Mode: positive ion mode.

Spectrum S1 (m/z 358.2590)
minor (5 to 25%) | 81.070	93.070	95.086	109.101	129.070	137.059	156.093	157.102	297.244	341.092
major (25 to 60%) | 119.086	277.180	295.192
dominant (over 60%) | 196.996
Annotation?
C19H36NO5+; most likely C19H32O5 as [M+NH4]+. No structure assigned. (p = 0.96). Elutes at 8.7 min.
Assigned peaks: 297.244 C18H33O3+ loss of CH3NO2 | 277.180 C17H25O3+ loss of C2H11NO2 | 157.102 C12H13+ | 156.093 C12H12+• | 137.059 C8H9O2+ | 129.070 C10H9+ | 119.086 C9H11+ | 109.101 C8H13+ | 95.086 C7H11+ | 93.070 C7H9+ | 81.070 C6H9+

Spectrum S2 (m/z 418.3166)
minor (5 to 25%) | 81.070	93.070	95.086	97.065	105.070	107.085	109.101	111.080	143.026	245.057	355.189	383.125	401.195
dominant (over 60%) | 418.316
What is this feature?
Small ions: 111.080 C7H11O+, 109.101 C8H13+, 107.085 C8H11+, 105.070 C8H9+, 97.065 C6H9O+, 95.086 C7H11+, 93.070 C7H9+, 81.070 C6H9+. Elutes at 8.9 min.

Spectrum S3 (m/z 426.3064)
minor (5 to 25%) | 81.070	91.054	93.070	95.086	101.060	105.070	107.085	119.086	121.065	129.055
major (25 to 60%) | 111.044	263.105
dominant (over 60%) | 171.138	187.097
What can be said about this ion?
Small ions: 171.138 C10H19O2+, 129.055 C6H9O3+, 121.065 C8H9O+, 119.086 C9H11+, 111.044 C6H7O2+, 107.085 C8H11+, 105.070 C8H9+, 101.060 C5H9O2+, 95.086 C7H11+, 93.070 C7H9+, 91.054 C7H7+, 81.070 C6H9+. Elutes at 9.1 min.

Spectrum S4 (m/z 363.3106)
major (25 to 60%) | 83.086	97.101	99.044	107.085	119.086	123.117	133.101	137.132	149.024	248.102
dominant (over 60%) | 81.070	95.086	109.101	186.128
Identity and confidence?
Ion formula probably C20H43O5+. The call may need more than this one scan. (p = 0.66). Elutes at 9.2 min.
Candidates for C20H42O5 [M+H]+, with the chance of each: 3,6,9,12-Tetraoxatetracosan-1-ol, CCCCCCCCCCCCOCCOCCOCCOCCO, p=0.30 | 2-[2-[2-[2-(3-methylundecoxy)ethoxy]ethoxy]ethoxy]ethanol, CCCCCCCCC(C)CCOCCOCCOCCOCCO, p=0.03 | other, p=0.67
Assigned peaks: 137.132 C10H17+ | 133.101 C10H13+ | 123.117 C9H15+ | 119.086 C9H11+ | 109.101 C8H13+ | 107.085 C8H11+ | 99.044 C5H7O2+ | 97.101 C7H13+ | 95.086 C7H11+ | 83.086 C6H11+ | 81.070 C6H9+

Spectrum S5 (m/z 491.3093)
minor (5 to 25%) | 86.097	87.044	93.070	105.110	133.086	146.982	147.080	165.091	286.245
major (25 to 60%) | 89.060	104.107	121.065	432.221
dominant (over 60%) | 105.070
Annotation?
Small ions: 165.091 C10H13O2+, 133.086 C6H13O3+, 121.065 C8H9O+, 105.070 C8H9+, 104.107 C5H14NO+, 93.070 C7H9+, 89.060 C4H9O2+, 87.044 C4H7O2+, 86.097 C5H12N+. Possible markers: 133.086 (polyethylene glycol unit), 104.107 (choline), 89.060 (polyethylene glycol unit). Ranked ion formulas (unconfirmed): C25H44N2NaO6+ (score 0.16, explains 77%). Elutes at 9.5 min.

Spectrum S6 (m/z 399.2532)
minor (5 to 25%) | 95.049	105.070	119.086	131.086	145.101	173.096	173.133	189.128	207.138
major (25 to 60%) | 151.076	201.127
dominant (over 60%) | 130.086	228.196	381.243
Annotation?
Ion formula probably C25H35O4+. (p = 0.72). Elutes at 9.6 min.
Assigned peaks: 381.243 C25H33O3+ loss of H2O | 207.138 C13H19O2+ loss of C12H16O2 | 201.127 C14H17O+ loss of C11H18O3 | 189.128 C13H17O+ | 173.133 C13H17+ | 173.096 C12H13O+ | 151.076 C9H11O2+ | 145.101 C11H13+ | 131.086 C10H11+ | 119.086 C9H11+ | 105.070 C8H9+ | 95.049 C6H7O+

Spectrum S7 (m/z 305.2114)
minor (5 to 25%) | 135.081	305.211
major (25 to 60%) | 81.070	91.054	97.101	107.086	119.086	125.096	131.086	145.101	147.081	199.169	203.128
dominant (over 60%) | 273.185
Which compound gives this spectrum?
C19H29O3+; most likely C19H28O3 as [M+H]+. No structure assigned. (p = 0.85). Elutes at 9.8 min.
Assigned peaks: 305.211 C19H29O3+ precursor | 273.185 C18H25O2+ loss of CH4O | 199.169 C12H23O2+ loss of C7H6O | 147.081 C10H11O+ loss of C9H18O2 | 145.101 C11H13+ loss of C8H16O3 | 135.081 C9H11O+ loss of C10H18O2 | 131.086 C10H11+ loss of C9H18O3 | 125.096 C8H13O+ loss of C11H16O2 | 119.086 C9H11+ loss of C10H18O3 | 107.086 C8H11+ loss of C11H18O3 | 97.101 C7H13+ | 91.054 C7H7+ | 81.070 C6H9+

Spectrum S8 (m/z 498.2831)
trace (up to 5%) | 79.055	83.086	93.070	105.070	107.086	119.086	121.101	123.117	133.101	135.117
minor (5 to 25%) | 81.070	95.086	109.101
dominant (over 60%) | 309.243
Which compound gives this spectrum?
C22H45NO9P+; most likely C22H41O9P as [M+NH4]+. No structure assigned. (p = 0.97). Elutes at 9.8 min.
Assigned peaks: 309.243 C19H33O3+ loss of C3H12NO6P | 109.101 C8H13+ | 95.086 C7H11+ | 81.070 C6H9+

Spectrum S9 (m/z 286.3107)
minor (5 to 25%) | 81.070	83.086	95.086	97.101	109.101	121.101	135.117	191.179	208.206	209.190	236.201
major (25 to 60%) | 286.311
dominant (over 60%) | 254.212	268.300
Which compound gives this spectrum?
C18H40NO+; most likely C18H39NO as [M+H]+. No structure assigned. Much of the strong signal is not assigned to this ion. Elutes at 9.8 min.

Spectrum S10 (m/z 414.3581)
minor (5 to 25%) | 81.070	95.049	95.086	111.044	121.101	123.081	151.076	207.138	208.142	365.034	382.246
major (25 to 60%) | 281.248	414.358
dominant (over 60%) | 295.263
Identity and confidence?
Ion formula probably C24H48NO4+. (p = 0.84). Elutes at 9.9 min.
Assigned peaks: 414.358 C24H48NO4+ precursor | 295.263 C19H35O2+ loss of C5H13NO2 | 281.248 C18H33O2+ loss of C6H15NO2 | 207.138 C13H19O2+ | 151.076 C9H11O2+ | 123.081 C8H11O+ | 121.101 C9H13+ | 111.044 C6H7O2+ | 95.086 C7H11+ | 95.049 C6H7O+ | 81.070 C6H9+

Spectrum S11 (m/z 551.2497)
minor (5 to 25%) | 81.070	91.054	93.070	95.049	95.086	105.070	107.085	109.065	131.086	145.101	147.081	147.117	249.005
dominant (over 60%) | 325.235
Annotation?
Tentatively the lipid SQMG 14:0 (C23H44O11S, [M+Na]+). (p = 0.65). Elutes at 10.0 min.
Assigned peaks: 325.235 C17H34NaO4+ | 249.005 C6H10NaO7S+ | 147.117 C11H15+ | 147.081 C10H11O+ | 145.101 C11H13+ | 131.086 C10H11+ | 109.065 C7H9O+ | 107.085 C8H11+ | 105.070 C8H9+ | 95.086 C7H11+ | 95.049 C6H7O+ | 93.070 C7H9+ | 91.054 C7H7+ | 81.070 C6H9+

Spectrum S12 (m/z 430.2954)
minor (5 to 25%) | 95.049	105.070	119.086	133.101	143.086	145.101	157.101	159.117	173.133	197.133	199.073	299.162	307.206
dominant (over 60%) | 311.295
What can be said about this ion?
Ion formula probably C26H40NO4+. Elutes at 10.3 min.

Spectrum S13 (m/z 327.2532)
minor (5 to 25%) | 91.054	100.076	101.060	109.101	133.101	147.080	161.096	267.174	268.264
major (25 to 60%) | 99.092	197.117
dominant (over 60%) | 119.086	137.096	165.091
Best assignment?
C19H35O4+; most likely C19H34O4 as [M+H]+. No structure assigned. (p = 0.86). Elutes at 10.4 min.
Assigned peaks: 197.117 C11H17O3+ loss of C8H18O | 165.091 C10H13O2+ loss of C9H22O2 | 161.096 C11H13O+ loss of C8H22O3 | 147.080 C10H11O+ loss of C9H24O3 | 137.096 C9H13O+ loss of C10H22O3 | 133.101 C10H13+ loss of C9H22O4 | 119.086 C9H11+ | 109.101 C8H13+ | 101.060 C5H9O2+ | 91.054 C7H7+

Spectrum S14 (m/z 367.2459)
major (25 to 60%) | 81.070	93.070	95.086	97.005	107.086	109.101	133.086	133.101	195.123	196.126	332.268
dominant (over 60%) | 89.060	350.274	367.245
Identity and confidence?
C19H36NaO5+; most likely C19H36O5 as [M+Na]+. No structure assigned. Another ion of the same compound would help confirm this. (p = 0.91). Elutes at 10.4 min.
Assigned peaks: 367.245 C19H36NaO5+ precursor | 195.123 C8H19O5+ loss of C11H17Na | 133.101 C10H13+ | 109.101 C8H13+ | 107.086 C8H11+ | 95.086 C7H11+ | 93.070 C7H9+ | 81.070 C6H9+

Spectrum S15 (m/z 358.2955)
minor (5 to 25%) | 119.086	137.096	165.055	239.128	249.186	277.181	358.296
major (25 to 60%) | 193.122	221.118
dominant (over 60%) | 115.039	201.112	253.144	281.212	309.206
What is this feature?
Small ions: 137.096 C9H13O+, 119.086 C9H11+, 115.039 C5H7O3+. Elutes at 10.6 min.

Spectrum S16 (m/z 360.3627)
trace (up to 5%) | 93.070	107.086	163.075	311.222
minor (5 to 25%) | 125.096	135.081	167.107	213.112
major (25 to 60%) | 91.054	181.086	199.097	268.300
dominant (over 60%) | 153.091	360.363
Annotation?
The ion is C25H46N+. Elutes at 10.6 min.

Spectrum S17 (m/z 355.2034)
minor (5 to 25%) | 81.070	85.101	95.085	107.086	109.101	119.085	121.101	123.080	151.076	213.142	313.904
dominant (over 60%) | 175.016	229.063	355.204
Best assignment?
C19H32O4P+; most likely C19H31O4P as [M+H]+. No structure assigned. (p = 0.89). Elutes at 10.7 min.
Assigned peaks: 355.204 C19H32O4P+ precursor | 229.063 C10H14O4P+ loss of C9H18 | 175.016 C6H8O4P+ loss of C13H24 | 123.080 C8H11O+ | 121.101 C9H13+ | 119.085 C9H11+ | 109.101 C8H13+ | 107.086 C8H11+ | 95.085 C7H11+ | 85.101 C6H13+ | 81.070 C6H9+

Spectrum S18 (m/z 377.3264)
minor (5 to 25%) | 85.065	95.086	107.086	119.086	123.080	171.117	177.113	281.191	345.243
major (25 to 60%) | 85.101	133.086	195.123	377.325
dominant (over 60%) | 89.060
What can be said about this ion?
Tentatively 2-[2-[2-(2-tridecoxyethoxy)ethoxy]ethoxy]ethanol, CCCCCCCCCCCCCOCCOCCOCCOCCO or a related isomer (C21H44O5, [M+H]+). (p = 0.58). Elutes at 10.8 min.
Candidates for C21H44O5 [M+H]+, with the chance of each: 2-[2-[2-(2-tridecoxyethoxy)ethoxy]ethoxy]ethanol, CCCCCCCCCCCCCOCCOCCOCCOCCO, p=0.58 | other, p=0.42
Assigned peaks: 377.325 C21H45O5+ precursor | 195.123 C8H19O5+ loss of C13H26 | 123.080 C8H11O+ | 119.086 C9H11+ | 107.086 C8H11+ | 95.086 C7H11+ | 85.101 C6H13+ | 85.065 C5H9O+

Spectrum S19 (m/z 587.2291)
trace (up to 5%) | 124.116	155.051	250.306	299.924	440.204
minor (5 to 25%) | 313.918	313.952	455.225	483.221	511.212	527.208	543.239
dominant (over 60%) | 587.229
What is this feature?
Ion formula probably C35H31N4O5+. This scan alone may not settle the call. Elutes at 11.3 min.

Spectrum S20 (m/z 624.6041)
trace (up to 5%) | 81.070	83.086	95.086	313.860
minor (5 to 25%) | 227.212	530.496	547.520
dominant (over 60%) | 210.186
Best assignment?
Ranked ion formulas (unconfirmed): C38H78N3O3+ (score 0.57, explains 87%). If right, neutral C38H77N3O3, [M+H]+. Under C38H78N3O3+: assigned ions: 547.520 C35H67N2O2+, 227.212 C13H27N2O+, 210.186 C13H24NO+. Elutes at 11.3 min.

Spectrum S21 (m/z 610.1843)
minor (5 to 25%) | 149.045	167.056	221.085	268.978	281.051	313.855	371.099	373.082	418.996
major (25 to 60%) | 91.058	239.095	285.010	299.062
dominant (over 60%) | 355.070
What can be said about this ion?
Likely siloxane background ion. (p = 0.95). Elutes at 12.0 min.

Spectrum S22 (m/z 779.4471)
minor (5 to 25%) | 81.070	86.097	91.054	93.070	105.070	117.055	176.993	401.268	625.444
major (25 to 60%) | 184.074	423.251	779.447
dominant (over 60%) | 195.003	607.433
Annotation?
Small ions: 117.055 C5H9O3+, 105.070 C8H9+, 93.070 C7H9+, 91.054 C7H7+, 86.097 C5H12N+, 81.070 C6H9+. Elutes at 13.0 min.

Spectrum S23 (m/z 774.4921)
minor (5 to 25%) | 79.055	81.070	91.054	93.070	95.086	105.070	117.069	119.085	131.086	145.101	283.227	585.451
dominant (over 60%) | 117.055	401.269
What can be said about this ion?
Small ions: 145.101 C11H13+, 131.086 C10H11+, 119.085 C9H11+, 117.055 C5H9O3+, 105.070 C8H9+, 95.086 C7H11+, 93.070 C7H9+, 91.054 C7H7+, 81.070 C6H9+, 79.055 C6H7+. Possible markers: 91.054 (benzyl or tropylium). Elutes at 13.0 min.

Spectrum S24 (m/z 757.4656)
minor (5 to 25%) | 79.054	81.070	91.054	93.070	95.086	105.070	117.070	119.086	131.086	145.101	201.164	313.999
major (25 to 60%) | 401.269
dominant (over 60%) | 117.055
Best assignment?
Small ions: 145.101 C11H13+, 131.086 C10H11+, 119.086 C9H11+, 117.070 C9H9+, 117.055 C5H9O3+, 105.070 C8H9+, 95.086 C7H11+, 93.070 C7H9+, 91.054 C7H7+, 81.070 C6H9+, 79.054 C6H7+. Possible markers: 91.054 (benzyl or tropylium). Elutes at 13.0 min.

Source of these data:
Source given for the study: Ocean Environmental Samples
Instrument: Q Exactive
Method: Q Exactive
Data set: 220420 EcoHABMBARI0421 EnvMetabOrbi
Keywords: Ocean
Accession: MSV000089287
